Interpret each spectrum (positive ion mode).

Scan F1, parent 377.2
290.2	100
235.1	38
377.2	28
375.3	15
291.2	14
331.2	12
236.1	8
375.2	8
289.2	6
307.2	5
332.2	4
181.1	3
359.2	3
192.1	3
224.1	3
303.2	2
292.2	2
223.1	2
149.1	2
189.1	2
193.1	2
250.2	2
Tentative composition C22H33O5+. A better scan would help confirm this. (p = 0.66). It comes off at 285 s.

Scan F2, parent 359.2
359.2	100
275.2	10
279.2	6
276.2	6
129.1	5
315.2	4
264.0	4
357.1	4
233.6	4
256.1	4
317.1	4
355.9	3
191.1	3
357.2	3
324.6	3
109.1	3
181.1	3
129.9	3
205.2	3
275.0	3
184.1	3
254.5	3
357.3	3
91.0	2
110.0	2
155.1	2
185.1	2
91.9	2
Tentative composition C20H32NaO4+. A better scan would help confirm this. It comes off at 322 s.

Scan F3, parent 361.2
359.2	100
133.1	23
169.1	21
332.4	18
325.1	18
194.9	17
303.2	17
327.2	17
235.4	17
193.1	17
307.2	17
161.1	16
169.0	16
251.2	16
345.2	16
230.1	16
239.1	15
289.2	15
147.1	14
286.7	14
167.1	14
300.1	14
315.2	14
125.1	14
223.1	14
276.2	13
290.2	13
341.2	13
Tentative composition C20H34NaO4+. A better scan would help confirm this. It comes off at 303 s.

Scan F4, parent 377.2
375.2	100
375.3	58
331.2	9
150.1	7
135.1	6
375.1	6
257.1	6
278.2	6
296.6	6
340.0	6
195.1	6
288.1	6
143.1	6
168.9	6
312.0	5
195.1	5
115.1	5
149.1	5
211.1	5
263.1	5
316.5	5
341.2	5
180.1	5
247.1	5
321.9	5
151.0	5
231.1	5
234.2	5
Tentative composition C20H34NaO5+. A better scan would help confirm this. It comes off at 246 s.

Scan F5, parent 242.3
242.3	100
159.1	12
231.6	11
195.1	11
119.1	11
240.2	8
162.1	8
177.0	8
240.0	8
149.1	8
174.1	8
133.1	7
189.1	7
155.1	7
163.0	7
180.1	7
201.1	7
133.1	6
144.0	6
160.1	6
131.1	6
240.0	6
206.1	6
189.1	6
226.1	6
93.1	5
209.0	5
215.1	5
Tentative composition C16H36N+. A better scan would help confirm this. It comes off at 332 s.

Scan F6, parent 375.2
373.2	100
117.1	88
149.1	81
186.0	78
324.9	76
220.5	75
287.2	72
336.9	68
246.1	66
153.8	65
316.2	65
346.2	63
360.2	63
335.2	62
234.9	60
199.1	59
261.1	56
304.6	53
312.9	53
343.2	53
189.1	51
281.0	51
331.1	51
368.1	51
Tentative composition C20H32NaO5+. This ion alone may not settle the call. It comes off at 243 s.

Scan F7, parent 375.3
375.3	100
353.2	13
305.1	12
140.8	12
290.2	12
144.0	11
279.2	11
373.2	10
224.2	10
Tentative composition C24H39O3+. This ion alone may not settle the call. It comes off at 445 s.

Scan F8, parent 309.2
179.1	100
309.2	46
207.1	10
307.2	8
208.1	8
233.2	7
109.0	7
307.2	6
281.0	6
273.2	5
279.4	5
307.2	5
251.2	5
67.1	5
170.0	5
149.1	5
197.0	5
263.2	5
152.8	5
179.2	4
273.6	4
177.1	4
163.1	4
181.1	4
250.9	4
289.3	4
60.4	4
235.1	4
Likely formula C16H30O4 ([M+Na]+, ion C16H30NaO4+). A better scan would help confirm this. (p = 0.77). It comes off at 336 s.

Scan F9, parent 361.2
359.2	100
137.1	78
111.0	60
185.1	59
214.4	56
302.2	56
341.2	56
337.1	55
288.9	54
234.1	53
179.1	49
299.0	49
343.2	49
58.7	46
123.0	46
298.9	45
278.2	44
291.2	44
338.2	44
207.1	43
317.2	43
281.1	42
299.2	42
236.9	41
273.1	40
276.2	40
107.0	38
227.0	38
Tentative composition C22H33O4+. A better scan would help confirm this. It comes off at 258 s.

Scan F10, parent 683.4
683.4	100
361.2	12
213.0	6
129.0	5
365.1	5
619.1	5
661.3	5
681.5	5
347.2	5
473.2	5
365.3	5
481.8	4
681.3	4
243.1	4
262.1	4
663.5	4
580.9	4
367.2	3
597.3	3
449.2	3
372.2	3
Tentative composition C35H64NaO11+. This ion alone may not settle the call. It comes off at 383 s.

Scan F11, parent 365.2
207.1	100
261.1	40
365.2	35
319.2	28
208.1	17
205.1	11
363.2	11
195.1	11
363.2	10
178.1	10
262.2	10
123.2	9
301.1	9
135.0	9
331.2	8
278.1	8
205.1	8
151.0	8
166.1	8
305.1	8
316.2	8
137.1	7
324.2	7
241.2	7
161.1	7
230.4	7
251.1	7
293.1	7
Likely formula C18H30O6 ([M+Na]+, ion C18H30NaO6+). A better scan would help confirm this. (p = 0.78). It comes off at 204 s.

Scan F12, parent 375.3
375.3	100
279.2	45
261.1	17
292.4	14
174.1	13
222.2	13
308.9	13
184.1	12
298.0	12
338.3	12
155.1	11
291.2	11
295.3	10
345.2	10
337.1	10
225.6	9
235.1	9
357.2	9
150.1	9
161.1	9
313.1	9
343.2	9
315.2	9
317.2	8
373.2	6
Tentative composition C22H40NaO3+. This ion alone may not settle the call. It comes off at 419 s.

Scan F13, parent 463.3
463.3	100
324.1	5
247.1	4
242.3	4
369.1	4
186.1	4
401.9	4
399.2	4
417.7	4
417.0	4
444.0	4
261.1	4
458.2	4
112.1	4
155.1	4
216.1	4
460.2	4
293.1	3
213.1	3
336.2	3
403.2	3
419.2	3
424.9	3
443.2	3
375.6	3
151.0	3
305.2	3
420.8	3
Tentative composition C25H44NaO6+. This ion alone may not settle the call. It comes off at 392 s.

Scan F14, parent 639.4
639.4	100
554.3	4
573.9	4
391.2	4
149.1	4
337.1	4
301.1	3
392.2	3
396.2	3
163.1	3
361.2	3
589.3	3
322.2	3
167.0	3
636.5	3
[M+Na]+ of C33H60O10; a weak lead is Nonoxynol-9, CCCCCCCCCc1ccc(OCCOCCOCCOCCOCCOCCOCCOCCOCCO)cc1 or something close to it. This ion alone may not settle the call. (p = 0.68). It comes off at 385 s.

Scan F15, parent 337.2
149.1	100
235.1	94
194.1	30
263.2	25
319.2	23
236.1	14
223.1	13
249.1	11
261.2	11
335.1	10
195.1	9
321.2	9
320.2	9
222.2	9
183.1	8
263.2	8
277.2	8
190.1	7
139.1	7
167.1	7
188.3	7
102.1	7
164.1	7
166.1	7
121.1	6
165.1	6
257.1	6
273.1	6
Tentative composition C20H33O4+. A better scan would help confirm this. (p = 0.66). It comes off at 382 s.

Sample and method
Sample origin: Cyanobacteria
Mass spectrometer: maXis
Study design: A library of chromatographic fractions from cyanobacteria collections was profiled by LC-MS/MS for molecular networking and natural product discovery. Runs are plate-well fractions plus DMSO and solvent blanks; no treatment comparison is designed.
Preparation in this study: Cyanobacterial extracts fractionated in 96-well plates, analyzed by LC-ESI-qToF MS/MS on a maXis instrument.
Method: LC-ESI-qToF MS/MS, maXis
Dataset: Cyanobacteria
Repository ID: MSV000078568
